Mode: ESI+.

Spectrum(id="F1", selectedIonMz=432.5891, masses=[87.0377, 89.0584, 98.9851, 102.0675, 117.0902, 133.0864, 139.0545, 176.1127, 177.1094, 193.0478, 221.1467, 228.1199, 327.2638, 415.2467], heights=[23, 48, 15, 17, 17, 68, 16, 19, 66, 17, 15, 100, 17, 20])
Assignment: Fragments with one fitting formula: 89.0584 C4H9O2+. Retention time: 3.7 min.

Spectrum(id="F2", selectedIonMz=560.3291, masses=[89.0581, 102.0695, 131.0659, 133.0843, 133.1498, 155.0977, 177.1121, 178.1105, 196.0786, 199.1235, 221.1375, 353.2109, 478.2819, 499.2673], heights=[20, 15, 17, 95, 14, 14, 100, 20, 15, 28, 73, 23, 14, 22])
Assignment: Best ion formula, uncertain: C24H50NO13+. This scan alone may not settle the call. Estimated probability 0.78. Retention time: 3.6 min.
Fragment ions: 89.0581 = C4H9O2+; 133.0843 = C6H13O3+; 177.1121 = C8H17O4+; 221.1375 = C10H21O5+

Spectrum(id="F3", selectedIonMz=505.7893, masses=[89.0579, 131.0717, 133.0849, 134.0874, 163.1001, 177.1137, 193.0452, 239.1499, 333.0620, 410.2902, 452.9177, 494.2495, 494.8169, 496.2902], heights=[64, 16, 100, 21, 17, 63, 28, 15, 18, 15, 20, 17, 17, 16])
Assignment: Fragments with one fitting formula: 89.0579 C4H9O2+. Retention time: 3.5 min.

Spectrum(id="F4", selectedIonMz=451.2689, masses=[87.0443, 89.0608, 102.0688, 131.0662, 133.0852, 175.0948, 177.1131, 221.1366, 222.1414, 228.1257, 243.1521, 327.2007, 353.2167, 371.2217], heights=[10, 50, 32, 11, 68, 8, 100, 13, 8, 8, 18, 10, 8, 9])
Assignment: Fragments with one fitting formula: 89.0608 C4H9O2+, 87.0443 C4H7O2+. Retention time: 3.7 min.

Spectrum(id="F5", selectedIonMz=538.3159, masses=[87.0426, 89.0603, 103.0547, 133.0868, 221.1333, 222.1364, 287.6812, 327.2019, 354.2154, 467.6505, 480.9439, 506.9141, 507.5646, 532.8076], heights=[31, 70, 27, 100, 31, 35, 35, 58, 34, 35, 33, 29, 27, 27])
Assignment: Fragments with one fitting formula: 89.0603 C4H9O2+, 87.0426 C4H7O2+. Retention time: 3.5 min.

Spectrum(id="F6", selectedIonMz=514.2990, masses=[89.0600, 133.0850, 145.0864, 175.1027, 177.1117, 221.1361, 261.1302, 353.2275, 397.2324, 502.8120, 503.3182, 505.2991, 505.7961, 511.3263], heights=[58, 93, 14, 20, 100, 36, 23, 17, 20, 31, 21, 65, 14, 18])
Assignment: Best ion formula, uncertain: C26H44NO9+. Estimated probability 0.58. Retention time: 3.4 min.
Fragment ions: 89.0600 = C4H9O2+; 133.0850 = C6H13O3+; 145.0864 = C7H13O3+; 177.1117 = C8H17O4+; 221.1361 = C10H21O5+; 261.1302 = C12H21O6+; 397.2324 = C25H33O4+

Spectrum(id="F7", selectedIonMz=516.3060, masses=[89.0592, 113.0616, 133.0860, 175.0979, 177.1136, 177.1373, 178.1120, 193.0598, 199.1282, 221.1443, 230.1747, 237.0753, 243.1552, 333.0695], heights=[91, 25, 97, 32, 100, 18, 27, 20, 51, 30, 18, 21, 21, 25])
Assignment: Fragments with one fitting formula: 89.0592 C4H9O2+. Retention time: 3.5 min.

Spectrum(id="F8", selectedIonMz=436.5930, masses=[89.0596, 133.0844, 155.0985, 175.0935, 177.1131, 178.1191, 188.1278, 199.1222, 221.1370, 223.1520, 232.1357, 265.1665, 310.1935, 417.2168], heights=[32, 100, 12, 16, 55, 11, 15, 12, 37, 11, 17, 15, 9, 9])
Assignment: Fragments with one fitting formula: 89.0596 C4H9O2+. Retention time: 3.7 min.

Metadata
Sample origin: Homo sapiens
Acquired on: maXis
Preparation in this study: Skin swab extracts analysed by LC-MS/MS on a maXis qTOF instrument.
Material: skin swab extract
Study: skin swabs
Repository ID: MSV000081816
